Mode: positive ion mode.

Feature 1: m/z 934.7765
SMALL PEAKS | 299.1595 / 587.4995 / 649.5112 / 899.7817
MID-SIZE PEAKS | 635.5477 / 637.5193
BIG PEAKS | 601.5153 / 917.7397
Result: Composition C60H104NO6+; not identified further. A better scan would help confirm this. It comes off at 4136 s.

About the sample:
Sample origin: Mus musculus
Study design: Lipidomics of mouse lungs during normal postnatal development, comparing post-natal day 7, day 14 and adult animals. Lipid fractions from a modified Folch extraction were analysed by LC-MS/MS.
Run details: material: lung; method: LC-MS/MS lipidomics, HSS T3 column, Velos Orbitrap, positive mode; strain: C57BL/6J
Project: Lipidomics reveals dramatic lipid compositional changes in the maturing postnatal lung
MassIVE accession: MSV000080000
